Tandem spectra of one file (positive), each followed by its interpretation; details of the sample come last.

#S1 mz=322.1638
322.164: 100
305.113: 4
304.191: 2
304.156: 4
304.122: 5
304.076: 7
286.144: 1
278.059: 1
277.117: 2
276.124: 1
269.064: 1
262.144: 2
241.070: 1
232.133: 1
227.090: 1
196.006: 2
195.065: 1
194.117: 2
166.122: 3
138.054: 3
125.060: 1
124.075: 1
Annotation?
Fragments with one fitting formula: 166.122 C10H16NO+, 138.054 C7H8NO2+, 125.060 C7H9O2+, 124.075 C7H10NO+. It comes off at 1.7 min.

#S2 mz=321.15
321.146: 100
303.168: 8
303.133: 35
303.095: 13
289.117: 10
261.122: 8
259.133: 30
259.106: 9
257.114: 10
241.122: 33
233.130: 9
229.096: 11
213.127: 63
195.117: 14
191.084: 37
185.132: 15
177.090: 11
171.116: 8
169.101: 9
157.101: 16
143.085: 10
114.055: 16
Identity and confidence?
Fragments with one fitting formula: 171.116 C13H15+, 169.101 C13H13+, 157.101 C12H13+, 143.085 C11H11+, 114.055 C5H8NO2+. It comes off at 3.7 min.

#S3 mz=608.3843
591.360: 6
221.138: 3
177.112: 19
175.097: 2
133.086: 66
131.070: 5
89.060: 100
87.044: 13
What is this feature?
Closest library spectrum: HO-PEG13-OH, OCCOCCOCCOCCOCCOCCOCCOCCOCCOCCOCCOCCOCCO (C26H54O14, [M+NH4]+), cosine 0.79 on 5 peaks; too weak to name it. Fragments with one fitting formula: 89.060 C4H9O2+, 87.044 C4H7O2+. It comes off at 4.5 min.

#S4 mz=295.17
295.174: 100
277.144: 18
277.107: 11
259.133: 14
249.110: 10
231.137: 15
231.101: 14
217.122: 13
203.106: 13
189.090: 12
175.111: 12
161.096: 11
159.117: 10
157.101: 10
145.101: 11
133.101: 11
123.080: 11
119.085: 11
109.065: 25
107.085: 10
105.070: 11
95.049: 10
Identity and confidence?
Fragments with one fitting formula: 159.117 C12H15+, 157.101 C12H13+, 123.080 C8H11O+, 119.085 C9H11+, 109.065 C7H9O+, 107.085 C8H11+, 105.070 C8H9+, 95.049 C6H7O+. It comes off at 5.2 min.

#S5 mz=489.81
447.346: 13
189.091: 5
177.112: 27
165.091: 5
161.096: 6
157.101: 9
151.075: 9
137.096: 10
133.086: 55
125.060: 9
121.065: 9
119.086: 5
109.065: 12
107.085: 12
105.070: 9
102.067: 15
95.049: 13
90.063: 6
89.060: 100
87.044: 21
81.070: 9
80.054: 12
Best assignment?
Fragments with one fitting formula: 165.091 C10H13O2+, 157.101 C12H13+, 151.075 C9H11O2+, 137.096 C9H13O+, 125.060 C7H9O2+, 121.065 C8H9O+, 119.086 C9H11+, 109.065 C7H9O+, 107.085 C8H11+, 105.070 C8H9+, 95.049 C6H7O+, 89.060 C4H9O2+, 87.044 C4H7O2+, 81.070 C6H9+. It comes off at 5.5 min.

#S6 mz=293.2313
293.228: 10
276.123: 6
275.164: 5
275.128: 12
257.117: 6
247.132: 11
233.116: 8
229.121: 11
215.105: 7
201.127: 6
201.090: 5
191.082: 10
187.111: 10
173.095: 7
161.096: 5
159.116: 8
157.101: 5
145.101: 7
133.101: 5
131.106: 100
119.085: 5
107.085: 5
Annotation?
Fragments with one fitting formula: 131.106 C7H15O2+, 119.085 C9H11+. It comes off at 5.5 min.

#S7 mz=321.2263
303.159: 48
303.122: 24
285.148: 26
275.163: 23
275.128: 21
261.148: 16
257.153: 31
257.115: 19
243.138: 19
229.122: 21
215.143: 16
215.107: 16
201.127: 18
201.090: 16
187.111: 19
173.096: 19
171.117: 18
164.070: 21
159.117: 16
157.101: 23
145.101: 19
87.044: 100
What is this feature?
Fragments with one fitting formula: 159.117 C12H15+, 87.044 C4H7O2+. It comes off at 5.8 min.

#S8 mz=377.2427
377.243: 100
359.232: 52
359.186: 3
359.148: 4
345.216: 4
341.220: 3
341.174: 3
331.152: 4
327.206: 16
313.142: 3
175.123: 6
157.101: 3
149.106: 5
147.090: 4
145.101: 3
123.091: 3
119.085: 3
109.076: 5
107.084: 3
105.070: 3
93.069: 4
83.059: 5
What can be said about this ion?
Fragments with one fitting formula: 157.101 C12H13+, 123.091 C7H11N2+, 119.085 C9H11+, 109.076 C6H9N2+, 105.070 C8H9+. It comes off at 6.4 min.

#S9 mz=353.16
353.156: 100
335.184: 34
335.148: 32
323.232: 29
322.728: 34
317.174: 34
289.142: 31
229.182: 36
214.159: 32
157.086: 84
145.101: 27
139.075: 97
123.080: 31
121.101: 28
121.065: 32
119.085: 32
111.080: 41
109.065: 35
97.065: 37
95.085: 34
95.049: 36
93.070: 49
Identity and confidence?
Fragments with one fitting formula: 157.086 C8H13O3+, 123.080 C8H11O+, 121.101 C9H13+, 121.065 C8H9O+, 119.085 C9H11+, 111.080 C7H11O+, 109.065 C7H9O+, 97.065 C6H9O+, 95.085 C7H11+, 95.049 C6H7O+, 93.070 C7H9+. It comes off at 6.9 min.

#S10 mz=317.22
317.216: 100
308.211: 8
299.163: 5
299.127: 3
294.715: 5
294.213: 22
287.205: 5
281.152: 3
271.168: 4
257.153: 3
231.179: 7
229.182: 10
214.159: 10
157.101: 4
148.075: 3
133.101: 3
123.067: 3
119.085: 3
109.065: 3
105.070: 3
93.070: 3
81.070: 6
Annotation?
Fragments with one fitting formula: 119.085 C9H11+, 109.065 C7H9O+, 105.070 C8H9+, 93.070 C7H9+, 81.070 C6H9+. It comes off at 7.0 min.

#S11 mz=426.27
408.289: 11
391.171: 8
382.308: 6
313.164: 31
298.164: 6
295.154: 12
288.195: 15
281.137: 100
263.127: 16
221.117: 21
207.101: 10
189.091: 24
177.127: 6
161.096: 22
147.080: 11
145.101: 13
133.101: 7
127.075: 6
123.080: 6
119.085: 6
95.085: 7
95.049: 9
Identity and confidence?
Fragments with one fitting formula: 127.075 C7H11O2+, 123.080 C8H11O+, 119.085 C9H11+, 95.085 C7H11+, 95.049 C6H7O+. It comes off at 7.6 min.

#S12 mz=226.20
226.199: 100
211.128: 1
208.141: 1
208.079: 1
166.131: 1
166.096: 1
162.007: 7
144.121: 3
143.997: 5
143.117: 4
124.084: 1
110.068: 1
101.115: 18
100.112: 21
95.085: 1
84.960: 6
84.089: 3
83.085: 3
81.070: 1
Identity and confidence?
Ion formula C13H25N2O+; adduct and structure open. What was isolated is the M+1 isotope of that ion. It comes off at 8.4 min.

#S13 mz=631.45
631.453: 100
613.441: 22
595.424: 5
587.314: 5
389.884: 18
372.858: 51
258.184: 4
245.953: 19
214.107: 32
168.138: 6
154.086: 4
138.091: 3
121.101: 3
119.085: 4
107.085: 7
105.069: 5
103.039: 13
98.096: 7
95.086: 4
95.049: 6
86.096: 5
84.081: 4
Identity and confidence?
Best ion formula, uncertain: C36H60N3O6+. What was isolated is the M+1 isotope of that ion. It comes off at 8.9 min.

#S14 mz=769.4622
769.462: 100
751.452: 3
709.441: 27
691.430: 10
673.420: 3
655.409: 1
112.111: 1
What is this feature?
No confident match or formula. It comes off at 9.0 min.

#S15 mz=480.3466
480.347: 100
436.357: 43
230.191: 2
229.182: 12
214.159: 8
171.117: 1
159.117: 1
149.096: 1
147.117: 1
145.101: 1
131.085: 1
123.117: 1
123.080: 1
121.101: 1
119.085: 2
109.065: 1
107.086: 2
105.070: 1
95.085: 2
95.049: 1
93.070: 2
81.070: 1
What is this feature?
Fragments with one fitting formula: 95.085 C7H11+. It comes off at 9.4 min.

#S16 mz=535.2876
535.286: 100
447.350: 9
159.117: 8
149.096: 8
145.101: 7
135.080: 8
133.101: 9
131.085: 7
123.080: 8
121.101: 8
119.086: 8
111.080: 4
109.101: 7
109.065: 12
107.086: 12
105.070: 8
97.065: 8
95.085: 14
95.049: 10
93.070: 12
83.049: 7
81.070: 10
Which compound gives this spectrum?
Fragments with one fitting formula: 159.117 C12H15+, 149.096 C10H13O+, 135.080 C9H11O+, 131.085 C10H11+, 123.080 C8H11O+, 121.101 C9H13+, 119.086 C9H11+, 111.080 C7H11O+, 109.101 C8H13+, 109.065 C7H9O+, 107.086 C8H11+, 105.070 C8H9+, 97.065 C6H9O+, 95.085 C7H11+, 95.049 C6H7O+, 93.070 C7H9+, 83.049 C5H7O+, 81.070 C6H9+. It comes off at 9.5 min.

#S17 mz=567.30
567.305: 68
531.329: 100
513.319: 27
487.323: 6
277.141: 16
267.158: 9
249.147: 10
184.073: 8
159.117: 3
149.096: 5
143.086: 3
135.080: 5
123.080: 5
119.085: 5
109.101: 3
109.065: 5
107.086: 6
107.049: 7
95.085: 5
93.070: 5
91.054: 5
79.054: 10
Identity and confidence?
Fragments with one fitting formula: 149.096 C10H13O+, 123.080 C8H11O+, 107.086 C8H11+, 107.049 C7H7O+, 95.085 C7H11+, 93.070 C7H9+, 79.054 C6H7+. It comes off at 9.9 min.

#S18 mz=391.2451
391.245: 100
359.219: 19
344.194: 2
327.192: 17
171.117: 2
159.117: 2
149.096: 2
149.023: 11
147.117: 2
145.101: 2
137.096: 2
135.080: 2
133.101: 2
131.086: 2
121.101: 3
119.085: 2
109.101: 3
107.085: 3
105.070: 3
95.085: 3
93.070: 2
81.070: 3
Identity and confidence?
Fragments with one fitting formula: 171.117 C13H15+, 159.117 C12H15+, 149.096 C10H13O+, 147.117 C11H15+, 137.096 C9H13O+, 135.080 C9H11O+, 131.086 C10H11+, 121.101 C9H13+, 119.085 C9H11+, 109.101 C8H13+, 107.085 C8H11+, 105.070 C8H9+, 95.085 C7H11+, 93.070 C7H9+, 81.070 C6H9+. It comes off at 10.5 min.

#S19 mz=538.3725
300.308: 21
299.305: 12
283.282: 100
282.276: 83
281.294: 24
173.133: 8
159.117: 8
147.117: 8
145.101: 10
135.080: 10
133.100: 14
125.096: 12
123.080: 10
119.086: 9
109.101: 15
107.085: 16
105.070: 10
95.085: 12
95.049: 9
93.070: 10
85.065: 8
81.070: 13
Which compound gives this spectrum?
Fragments with one fitting formula: 173.133 C13H17+, 159.117 C12H15+, 147.117 C11H15+, 135.080 C9H11O+, 125.096 C8H13O+, 123.080 C8H11O+, 119.086 C9H11+, 109.101 C8H13+, 107.085 C8H11+, 105.070 C8H9+, 95.085 C7H11+, 95.049 C6H7O+, 93.070 C7H9+, 85.065 C5H9O+, 81.070 C6H9+. It comes off at 10.8 min.

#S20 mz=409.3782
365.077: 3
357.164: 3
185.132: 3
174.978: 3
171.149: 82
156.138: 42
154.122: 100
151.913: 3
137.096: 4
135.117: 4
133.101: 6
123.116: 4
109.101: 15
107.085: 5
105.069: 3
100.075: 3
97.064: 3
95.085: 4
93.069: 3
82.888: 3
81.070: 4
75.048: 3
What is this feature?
Fragments with one fitting formula: 171.149 C9H19N2O+, 156.138 C9H18NO+, 154.122 C9H16NO+, 109.101 C8H13+, 107.085 C8H11+. It comes off at 11.2 min.
